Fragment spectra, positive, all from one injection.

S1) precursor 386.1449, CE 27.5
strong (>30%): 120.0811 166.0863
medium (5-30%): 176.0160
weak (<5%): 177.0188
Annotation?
C17H24NO9+; most likely C17H23NO9 as [M+H]+. No structure assigned.
Peaks:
177.0188: C9H5O4+
166.0863: C9H12NO2+
120.0811: C8H10N+

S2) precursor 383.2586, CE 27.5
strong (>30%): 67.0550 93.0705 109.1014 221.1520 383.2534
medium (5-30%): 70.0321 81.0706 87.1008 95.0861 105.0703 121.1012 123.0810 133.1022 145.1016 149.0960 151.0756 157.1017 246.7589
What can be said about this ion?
By mass alone: 157.1017 C12H13+, 149.0960 C10H13O+, 145.1016 C11H13+, 123.0810 C8H11O+, 121.1012 C9H13+, 109.1014 C8H13+, 105.0703 C8H9+, 95.0861 C7H11+, 93.0705 C7H9+, 81.0706 C6H9+. No confident formula. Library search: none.

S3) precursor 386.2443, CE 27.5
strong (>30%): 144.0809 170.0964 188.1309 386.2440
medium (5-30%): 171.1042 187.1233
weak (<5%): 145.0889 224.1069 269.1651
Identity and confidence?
Ion formula probably C22H32N3O3+.
Peaks:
386.2440: C22H32N3O3+ precursor
269.1651: C17H21N2O+
224.1069: C15H14NO+
188.1309: C12H16N2+•
187.1233: C12H15N2+
171.1042: C12H13N+•
170.0964: C12H12N+
144.0809: C10H10N+

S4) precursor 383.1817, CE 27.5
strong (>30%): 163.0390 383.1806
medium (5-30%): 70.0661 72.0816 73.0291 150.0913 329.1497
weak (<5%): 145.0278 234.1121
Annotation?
Losses from the precursor: 3 H2O to 329.1497. By mass alone: 150.0913 C9H12NO+. No confident formula. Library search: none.

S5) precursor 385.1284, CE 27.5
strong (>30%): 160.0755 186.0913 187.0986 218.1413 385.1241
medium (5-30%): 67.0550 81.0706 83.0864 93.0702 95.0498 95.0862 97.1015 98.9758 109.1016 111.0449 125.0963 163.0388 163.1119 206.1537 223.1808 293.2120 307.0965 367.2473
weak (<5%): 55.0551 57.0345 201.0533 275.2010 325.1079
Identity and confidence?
By mass alone: 163.1119 C11H15O+, 125.0963 C8H13O+, 109.1016 C8H13+, 97.1015 C7H13+, 95.0862 C7H11+, 95.0498 C6H7O+, 93.0702 C7H9+, 81.0706 C6H9+. No confident formula. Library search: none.

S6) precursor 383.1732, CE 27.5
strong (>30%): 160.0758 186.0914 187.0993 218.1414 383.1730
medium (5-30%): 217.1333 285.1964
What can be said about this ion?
Tentative formulas, best first: C19H28ClN2O4+, score 0.11. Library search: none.

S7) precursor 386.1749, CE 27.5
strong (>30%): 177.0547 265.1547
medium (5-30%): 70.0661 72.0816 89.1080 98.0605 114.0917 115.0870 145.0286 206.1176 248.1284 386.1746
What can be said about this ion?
C17H28N3O5S+; most likely C17H27N3O5S as [M+H]+. No structure assigned.
Ranked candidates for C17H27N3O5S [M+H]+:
0.14 COc1ccc(C(CC(=O)NCCCCN)SCC(N)C(=O)O)cc1O (in silico)
0.86 something else
Peaks:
386.1746: C17H28N3O5S+ precursor
265.1547: C14H21N2O3+
248.1284: C14H18NO3+
206.1176: C12H16NO2+
177.0547: C10H9O3+
145.0286: C9H5O2+
115.0870: C5H11N2O+
114.0917: C6H12NO+
98.0605: C5H8NO+
89.1080: C4H13N2+
72.0816: C4H10N+
70.0661: C4H8N+

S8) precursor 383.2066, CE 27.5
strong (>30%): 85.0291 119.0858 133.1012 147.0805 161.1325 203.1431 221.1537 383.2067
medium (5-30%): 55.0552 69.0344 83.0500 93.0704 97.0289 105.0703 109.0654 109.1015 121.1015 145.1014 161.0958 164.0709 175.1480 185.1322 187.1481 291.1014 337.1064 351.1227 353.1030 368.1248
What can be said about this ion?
C20H31O7+; most likely C20H30O7 as [M+H]+. No structure assigned.
Ranked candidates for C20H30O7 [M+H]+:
0.26 CC1(C)CC2C3=CC(=O)CC3(C)C(OC3OC(CO)C(O)C(O)C3O)C2C1
0.14 C=C(C)C1C=C2C(=CC(OC3OC(CO)C(O)C(O)C3O)C(O)C2C)CC1
0.60 something else
Peaks:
383.2067: C20H31O7+ precursor
221.1537: C14H21O2+
203.1431: C14H19O+
187.1481: C14H19+
185.1322: C14H17+
175.1480: C13H19+
161.1325: C12H17+
161.0958: C11H13O+
147.0805: C10H11O+
145.1014: C11H13+
133.1012: C10H13+
121.1015: C9H13+
119.0858: C9H11+
109.1015: C8H13+
109.0654: C7H9O+
105.0703: C8H9+
97.0289: C5H5O2+
93.0704: C7H9+
85.0291: C4H5O2+
83.0500: C5H7O+
69.0344: C4H5O+
55.0552: C4H7+

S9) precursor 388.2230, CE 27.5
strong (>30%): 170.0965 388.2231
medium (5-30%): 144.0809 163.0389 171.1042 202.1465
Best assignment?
Ion formula probably C21H30N3O4+.
Peaks:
388.2231: C21H30N3O4+ precursor
202.1465: C13H18N2+•
171.1042: C12H13N+•
170.0965: C12H12N+
163.0389: C9H7O3+
144.0809: C10H10N+

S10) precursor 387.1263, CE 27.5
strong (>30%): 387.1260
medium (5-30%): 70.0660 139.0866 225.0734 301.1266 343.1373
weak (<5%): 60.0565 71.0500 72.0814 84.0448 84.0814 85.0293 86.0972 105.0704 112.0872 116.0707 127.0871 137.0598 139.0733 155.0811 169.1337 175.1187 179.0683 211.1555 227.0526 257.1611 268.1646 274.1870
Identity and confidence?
Losses from the precursor: CO2 to 343.1373, C3H2O3 to 301.1266, C6H10O5 to 225.0734. By mass alone: 169.1337 C9H17N2O+, 139.0866 C7H11N2O+, 127.0871 C6H11N2O+, 116.0707 C5H10NO2+, 112.0872 C5H10N3+, 105.0704 C8H9+, 84.0814 C5H10N+, 84.0448 C4H6NO+, 72.0814 C4H10N+. No confident formula. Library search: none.

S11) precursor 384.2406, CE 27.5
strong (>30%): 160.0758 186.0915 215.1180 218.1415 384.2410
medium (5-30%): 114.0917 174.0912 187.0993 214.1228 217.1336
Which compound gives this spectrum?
By mass alone: 114.0917 C6H12NO+. No confident formula. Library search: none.

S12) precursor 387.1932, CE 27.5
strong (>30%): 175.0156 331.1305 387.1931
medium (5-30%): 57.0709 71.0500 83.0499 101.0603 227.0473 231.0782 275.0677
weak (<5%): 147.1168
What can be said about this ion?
Ion formula probably C21H27N2O5+.
Peaks:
387.1931: C21H27N2O5+ precursor
331.1305: C17H19N2O5+ loss of C4H8
275.0677: C13H11N2O5+
147.1168: C11H15+
101.0603: C5H9O2+
83.0499: C5H7O+
71.0500: C4H7O+
57.0709: C4H9+

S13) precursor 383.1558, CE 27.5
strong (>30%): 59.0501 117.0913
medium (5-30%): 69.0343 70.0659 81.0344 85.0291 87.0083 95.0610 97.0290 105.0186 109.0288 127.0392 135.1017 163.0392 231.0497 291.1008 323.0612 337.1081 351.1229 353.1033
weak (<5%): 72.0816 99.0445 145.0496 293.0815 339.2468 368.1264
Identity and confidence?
Losses from the precursor: C12H20O10 to 59.0501. By mass alone: 135.1017 C6H15O3+, 127.0392 C6H7O3+, 117.0913 C6H13O2+, 109.0288 C6H5O2+, 105.0186 C3H5O4+, 97.0290 C5H5O2+, 95.0610 C5H7N2+, 87.0083 C3H3O3+, 85.0291 C4H5O2+. No confident formula. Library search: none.

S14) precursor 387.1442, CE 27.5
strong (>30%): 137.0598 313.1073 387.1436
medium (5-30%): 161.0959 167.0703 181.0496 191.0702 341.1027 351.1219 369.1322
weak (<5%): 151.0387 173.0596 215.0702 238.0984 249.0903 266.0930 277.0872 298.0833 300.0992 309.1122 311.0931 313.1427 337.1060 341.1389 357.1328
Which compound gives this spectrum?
C21H23O7+; most likely C21H22O7 as [M+H]+. No structure assigned.
Peaks:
387.1436: C21H23O7+ precursor
357.1328: C20H21O6+ loss of CH2O
341.1389: C20H21O5+ loss of CH2O2
341.1027: C19H17O6+ loss of C2H6O
313.1073: C18H17O5+ loss of C3H6O2
309.1122: C19H17O4+ loss of C2H6O3
277.0872: C18H13O3+
215.0702: C13H11O3+
191.0702: C11H11O3+
181.0496: C9H9O4+
173.0596: C11H9O2+
167.0703: C9H11O3+
161.0959: C11H13O+
151.0387: C8H7O3+
137.0598: C8H9O2+

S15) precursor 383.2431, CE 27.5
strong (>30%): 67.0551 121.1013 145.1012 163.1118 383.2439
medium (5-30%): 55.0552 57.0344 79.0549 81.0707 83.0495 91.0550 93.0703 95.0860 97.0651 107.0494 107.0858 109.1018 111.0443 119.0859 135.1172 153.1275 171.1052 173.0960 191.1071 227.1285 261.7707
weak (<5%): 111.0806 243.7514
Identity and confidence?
Ion formula probably C21H35O6+.
Peaks:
383.2439: C21H35O6+ precursor
227.1285: C12H19O4+
191.1071: C12H15O2+
173.0960: C12H13O+
163.1118: C11H15O+
153.1275: C10H17O+
145.1012: C11H13+
135.1172: C10H15+
121.1013: C9H13+
119.0859: C9H11+
111.0806: C7H11O+
111.0443: C6H7O2+
109.1018: C8H13+
107.0858: C8H11+
107.0494: C7H7O+
97.0651: C6H9O+
95.0860: C7H11+
93.0703: C7H9+
91.0550: C7H7+
83.0495: C5H7O+
81.0707: C6H9+
79.0549: C6H7+
67.0551: C5H7+
57.0344: C3H5O+
55.0552: C4H7+

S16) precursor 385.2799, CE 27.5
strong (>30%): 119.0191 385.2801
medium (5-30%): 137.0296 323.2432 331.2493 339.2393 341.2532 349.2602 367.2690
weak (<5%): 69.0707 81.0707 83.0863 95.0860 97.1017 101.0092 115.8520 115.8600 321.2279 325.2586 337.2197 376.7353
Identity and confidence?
Losses from the precursor: H2O to 367.2690, 2 H2O to 349.2602, C2H6O to 339.2393, 3 H2O to 331.2493. By mass alone: 97.1017 C7H13+, 95.0860 C7H11+. No confident formula. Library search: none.

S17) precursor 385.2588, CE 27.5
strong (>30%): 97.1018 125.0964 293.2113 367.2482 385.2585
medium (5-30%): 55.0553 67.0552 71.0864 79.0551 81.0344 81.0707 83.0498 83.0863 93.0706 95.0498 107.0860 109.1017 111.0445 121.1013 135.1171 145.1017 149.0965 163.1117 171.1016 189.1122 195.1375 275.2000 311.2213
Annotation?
A weak lead: MG 18:3;O2, C21H36O6, [M+H]+.
Peaks:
385.2585: C21H37O6+ precursor
367.2482: C21H35O5+ loss of H2O
311.2213: C18H31O4+ loss of C3H6O2
293.2113: C18H29O3+ loss of C3H8O3
195.1375: C12H19O2+
189.1122: C9H17O4+
171.1016: C9H15O3+
163.1117: C11H15O+
149.0965: C10H13O+
145.1017: C11H13+
135.1171: C10H15+
125.0964: C8H13O+
121.1013: C9H13+
111.0445: C6H7O2+
109.1017: C8H13+
107.0860: C8H11+
97.1018: C7H13+
95.0498: C6H7O+
93.0706: C7H9+
83.0863: C6H11+
83.0498: C5H7O+
81.0707: C6H9+
81.0344: C5H5O+
79.0551: C6H7+
71.0864: C5H11+
67.0552: C5H7+
55.0553: C4H7+

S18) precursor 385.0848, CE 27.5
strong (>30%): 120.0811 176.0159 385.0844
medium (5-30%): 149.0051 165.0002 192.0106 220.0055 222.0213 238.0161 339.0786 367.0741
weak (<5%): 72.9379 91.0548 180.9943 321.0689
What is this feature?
Losses from the precursor: H2O to 367.0741, CH2O2 to 339.0786. By mass alone: 120.0811 C8H10N+. No confident formula. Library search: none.

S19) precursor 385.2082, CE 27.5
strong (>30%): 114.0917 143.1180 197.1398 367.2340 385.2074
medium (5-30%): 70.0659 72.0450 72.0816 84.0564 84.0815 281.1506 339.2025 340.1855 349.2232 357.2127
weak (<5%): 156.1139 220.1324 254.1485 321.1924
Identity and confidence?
Losses from the precursor: CO to 357.2127, CH2O2 to 339.2025. By mass alone: 143.1180 C7H15N2O+, 114.0917 C6H12NO+, 84.0815 C5H10N+, 72.0450 C3H6NO+. No confident formula. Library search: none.

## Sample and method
Study organism: Selaginella moellendorffii
Mass spectrometer: Q Exactive
Study: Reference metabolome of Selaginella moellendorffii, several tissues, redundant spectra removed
